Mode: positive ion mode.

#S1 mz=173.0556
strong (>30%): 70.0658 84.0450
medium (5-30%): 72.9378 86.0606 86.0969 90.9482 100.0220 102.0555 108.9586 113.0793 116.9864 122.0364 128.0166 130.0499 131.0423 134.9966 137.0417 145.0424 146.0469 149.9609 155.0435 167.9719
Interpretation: Neutral losses: HNCO to 130.0499. Likely formula C6H8N2O4 ([M+H]+, ion C6H9N2O4+). Retention time: 2.2 min.

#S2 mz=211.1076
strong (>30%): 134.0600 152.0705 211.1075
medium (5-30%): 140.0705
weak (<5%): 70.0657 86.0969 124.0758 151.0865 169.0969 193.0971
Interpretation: [M+H]+ of C10H14N2O3; best candidate, uncertain: CC(=O)NCc1c(CO)cnc(C)c1O. Class: Pyridines and derivatives. Retention time: 2.3 min.
Possible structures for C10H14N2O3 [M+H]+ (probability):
  CC(=O)NCc1c(CO)cnc(C)c1O: 0.51
  CC(=O)NCc1c(C)cc(C)n(O)c1=O: 0.04
  CC(=O)OCc1cnc(C)c(O)c1CN: 0.04
  none of these: 0.41

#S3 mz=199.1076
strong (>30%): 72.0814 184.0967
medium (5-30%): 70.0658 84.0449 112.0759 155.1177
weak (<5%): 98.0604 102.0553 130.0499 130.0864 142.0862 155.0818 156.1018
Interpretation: Neutral losses: CO2 to 155.1177, C5H7NO3 to 70.0658. Fragment formulas: 155.1177 C8H15N2O+, 130.0499 C5H8NO3+, 112.0759 C6H10NO+, 84.0449 C4H6NO+, 72.0814 C4H10N+, 70.0658 C4H8N+. Composition C9H15N2O3+; not identified further. Retention time: 2.3 min.

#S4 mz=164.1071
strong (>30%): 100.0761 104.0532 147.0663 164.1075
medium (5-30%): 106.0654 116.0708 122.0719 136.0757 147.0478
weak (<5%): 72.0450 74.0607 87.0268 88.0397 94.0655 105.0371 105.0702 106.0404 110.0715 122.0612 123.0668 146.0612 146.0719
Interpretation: Likely formula C10H13NO ([M+H]+, ion C10H14NO+). Class: Benzene and substituted derivatives. This scan alone may not settle the call. Retention time: 2.3 min.
Possible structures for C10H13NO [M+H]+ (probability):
  N-(2,4-Dimethylphenyl)acetamide, CC(=O)Nc1ccc(C)cc1C: 0.28
  N-(2,6-Dimethylphenyl)acetamide, CC(=O)Nc1c(C)cccc1C: 0.04
  none of these: 0.68

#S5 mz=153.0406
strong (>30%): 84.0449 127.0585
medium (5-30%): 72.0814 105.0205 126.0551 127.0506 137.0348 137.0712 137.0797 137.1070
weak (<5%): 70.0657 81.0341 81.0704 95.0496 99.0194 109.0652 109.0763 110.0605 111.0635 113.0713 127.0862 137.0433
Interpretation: Best ion formula, uncertain: C5H5N4O2+. This scan alone may not settle the call. Some main peaks are unassigned, so the spectrum may be mixed. Retention time: 2.3 min.

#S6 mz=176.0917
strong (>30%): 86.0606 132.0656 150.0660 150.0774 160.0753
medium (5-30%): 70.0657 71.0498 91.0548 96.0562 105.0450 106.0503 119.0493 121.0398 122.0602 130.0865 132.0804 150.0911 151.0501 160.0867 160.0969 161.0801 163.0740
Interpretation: Neutral losses: CH2O2 to 130.0865. Likely formula C7H13NO4 ([M+H]+, ion C7H14NO4+). Retention time: 2.3 min.

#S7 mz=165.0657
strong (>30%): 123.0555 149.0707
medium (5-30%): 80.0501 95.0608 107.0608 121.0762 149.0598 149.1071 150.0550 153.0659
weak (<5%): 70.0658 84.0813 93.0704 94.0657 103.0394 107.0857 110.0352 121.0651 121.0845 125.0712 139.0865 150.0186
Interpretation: Neutral losses: C2H2O to 123.0555. [M+H]+ of C8H8N2O2; a weak lead is N-acetylpyridine-4-carboxamide, CC(=O)NC(=O)c1ccncc1 or something close to it. Retention time: 2.3 min.
Possible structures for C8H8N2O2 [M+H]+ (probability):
  N-acetylpyridine-4-carboxamide, CC(=O)NC(=O)c1ccncc1: 0.26
  N-acetylpyridine-3-carboxamide, CC(=O)NC(=O)c1cccnc1: 0.07
  none of these: 0.67

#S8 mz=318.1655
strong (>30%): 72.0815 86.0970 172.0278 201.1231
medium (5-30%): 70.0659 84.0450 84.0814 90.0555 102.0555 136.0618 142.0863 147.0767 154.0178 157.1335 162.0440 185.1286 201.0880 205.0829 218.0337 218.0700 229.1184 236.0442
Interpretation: Likely formula C13H23N3O6 ([M+H]+, ion C13H24N3O6+). This scan alone may not settle the call. Retention time: 2.3 min.

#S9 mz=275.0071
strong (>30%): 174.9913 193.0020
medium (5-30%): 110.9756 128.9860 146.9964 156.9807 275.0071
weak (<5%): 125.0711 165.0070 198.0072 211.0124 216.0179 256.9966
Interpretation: Reads as metal adduct ion. Retention time: 2.3 min.

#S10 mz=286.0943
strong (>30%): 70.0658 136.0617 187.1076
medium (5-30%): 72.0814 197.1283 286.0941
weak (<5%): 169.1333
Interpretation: Fragments with one fitting formula: 136.0617 C5H6N5+, 72.0814 C4H10N+, 70.0658 C4H8N+. Often a marker: 136.0617 (protonated adenine), 70.0658 (proline immonium); isomers are possible. No confident formula. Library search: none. Retention time: 2.3 min.

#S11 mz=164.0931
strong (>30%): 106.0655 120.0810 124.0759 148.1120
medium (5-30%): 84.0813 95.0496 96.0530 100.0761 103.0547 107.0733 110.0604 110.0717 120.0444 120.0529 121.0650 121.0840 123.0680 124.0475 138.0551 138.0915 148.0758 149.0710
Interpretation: Composition C7H10N5+; not identified further. This scan alone may not settle the call. Some main peaks are unassigned, so the spectrum may be mixed. Retention time: 2.3 min.

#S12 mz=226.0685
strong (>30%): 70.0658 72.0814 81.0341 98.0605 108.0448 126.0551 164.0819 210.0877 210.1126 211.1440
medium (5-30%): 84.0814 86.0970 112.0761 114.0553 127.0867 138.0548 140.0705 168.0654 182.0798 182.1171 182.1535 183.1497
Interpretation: Neutral losses: CO2 to 182.0798. Likely formula C8H13NO5 ([M+Na]+, ion C8H13NNaO5+). This ion alone may not settle the call. Retention time: 2.3 min.

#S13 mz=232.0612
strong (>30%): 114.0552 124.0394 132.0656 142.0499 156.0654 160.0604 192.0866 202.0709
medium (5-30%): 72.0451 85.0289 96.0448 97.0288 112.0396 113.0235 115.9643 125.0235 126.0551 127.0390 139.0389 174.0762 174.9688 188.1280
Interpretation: [M+Na]+ of C7H15NO4S, probably 3[N-Morpholino]propane sulfonic acid, O=S(=O)(O)CCCN1CCOCC1. This scan alone may not settle the call. Retention time: 2.4 min.
Possible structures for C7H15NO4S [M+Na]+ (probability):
  3[N-Morpholino]propane sulfonic acid, O=S(=O)(O)CCCN1CCOCC1: 0.90
  none of these: 0.10

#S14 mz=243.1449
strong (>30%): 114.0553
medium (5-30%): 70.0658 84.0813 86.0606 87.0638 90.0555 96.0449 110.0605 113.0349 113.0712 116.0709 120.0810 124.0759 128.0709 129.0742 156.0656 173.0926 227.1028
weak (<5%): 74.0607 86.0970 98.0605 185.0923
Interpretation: Best ion formula, uncertain: C10H19N4O3+. This scan alone may not settle the call. Retention time: 2.4 min.

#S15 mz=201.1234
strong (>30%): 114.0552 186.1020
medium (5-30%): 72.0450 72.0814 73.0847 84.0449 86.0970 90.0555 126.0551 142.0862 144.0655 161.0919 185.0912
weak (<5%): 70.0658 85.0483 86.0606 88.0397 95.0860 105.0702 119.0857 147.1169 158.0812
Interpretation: Neutral losses: C5H7NO3 to 72.0814. Best ion formula, uncertain: C9H17N2O3+. Retention time: 2.4 min.

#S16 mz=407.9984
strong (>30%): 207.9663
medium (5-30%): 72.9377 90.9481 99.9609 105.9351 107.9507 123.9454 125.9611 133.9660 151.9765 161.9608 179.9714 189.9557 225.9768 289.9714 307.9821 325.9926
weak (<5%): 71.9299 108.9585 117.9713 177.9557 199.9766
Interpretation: Reads as inorganic or metal-containing ion. Retention time: 2.4 min.

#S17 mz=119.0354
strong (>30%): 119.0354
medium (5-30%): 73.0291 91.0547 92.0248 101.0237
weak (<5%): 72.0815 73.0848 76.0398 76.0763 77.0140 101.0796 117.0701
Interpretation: Neutral losses: HCN to 92.0248. Best ion formula, uncertain: C5H3N4+. Retention time: 2.4 min.

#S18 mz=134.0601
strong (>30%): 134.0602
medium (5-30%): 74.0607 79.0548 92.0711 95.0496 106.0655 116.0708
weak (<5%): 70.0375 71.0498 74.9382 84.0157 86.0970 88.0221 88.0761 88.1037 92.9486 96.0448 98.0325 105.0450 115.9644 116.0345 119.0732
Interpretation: Neutral losses: CO to 106.0655. Likely formula C8H7NO ([M+H]+, ion C8H8NO+). Retention time: 2.4 min.

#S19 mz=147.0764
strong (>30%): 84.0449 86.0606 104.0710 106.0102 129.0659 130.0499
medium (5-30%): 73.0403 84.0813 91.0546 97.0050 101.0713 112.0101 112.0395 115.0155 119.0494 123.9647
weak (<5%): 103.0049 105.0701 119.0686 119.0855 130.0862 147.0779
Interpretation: Neutral losses: NH3 to 130.0499, H2O to 129.0659, HNCO to 104.0710. Assigned ions: 129.0659 C5H9N2O2+, 86.0606 C4H8NO+, 84.0449 C4H6NO+. [M+H]+ of C5H10N2O3, probably beta-Ureidoisobutyric acid, CC(CNC(N)=O)C(=O)O. Retention time: 2.4 min.
Possible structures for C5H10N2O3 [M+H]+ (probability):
  beta-Ureidoisobutyric acid, CC(CNC(N)=O)C(=O)O: 0.79
  none of these: 0.21

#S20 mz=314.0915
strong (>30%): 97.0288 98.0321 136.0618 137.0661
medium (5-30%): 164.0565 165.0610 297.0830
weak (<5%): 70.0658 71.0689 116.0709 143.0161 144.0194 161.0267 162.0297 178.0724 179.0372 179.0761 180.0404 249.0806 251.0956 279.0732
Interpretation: Fragment formulas: 164.0565 C6H6N5O+, 136.0618 C5H6N5+, 97.0288 C5H5O2+. [M+H]+ of C11H15N5O4S; probably 5'-Deoxy-5'-(methylsulfinyl)adenosine, C[S+]([O-])CC1OC(n2cnc3c(N)ncnc32)C(O)C1O or a near isomer. Class: 5'-deoxyribonucleosides. Retention time: 2.5 min.
Possible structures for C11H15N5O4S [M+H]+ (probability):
  5'-Deoxy-5'-(methylsulfinyl)adenosine, C[S+]([O-])CC1OC(n2cnc3c(N)ncnc32)C(O)C1O: 0.36
  none of these: 0.64

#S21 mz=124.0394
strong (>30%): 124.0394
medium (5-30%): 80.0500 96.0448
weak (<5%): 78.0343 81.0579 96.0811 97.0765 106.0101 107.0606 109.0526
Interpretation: Neutral losses: CO to 96.0448, CO2 to 80.0500. Main product ions: 96.0448 C5H6NO+, 80.0500 C5H6N+, 78.0343 C5H4N+. [M+H]+ of C6H5NO2; a weak lead is nicotinic acid, O=C(O)c1cccnc1 or something close to it. Retention time: 2.5 min.
Possible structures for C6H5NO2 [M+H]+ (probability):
  nicotinic acid, O=C(O)c1cccnc1: 0.21
  none of these: 0.79

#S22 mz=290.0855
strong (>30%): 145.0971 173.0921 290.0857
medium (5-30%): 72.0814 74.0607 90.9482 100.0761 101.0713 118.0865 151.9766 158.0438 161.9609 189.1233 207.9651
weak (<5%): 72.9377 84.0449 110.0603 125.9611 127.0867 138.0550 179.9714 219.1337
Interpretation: Best ion formula, uncertain: C10H13N5NaO4+. This ion alone may not settle the call. Retention time: 2.5 min.

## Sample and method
Species named by the depositors: Streptomyces
Mass spectrometer: Q Exactive
Extract: methanol
Medium: MYM
Genotype: wild type
Study: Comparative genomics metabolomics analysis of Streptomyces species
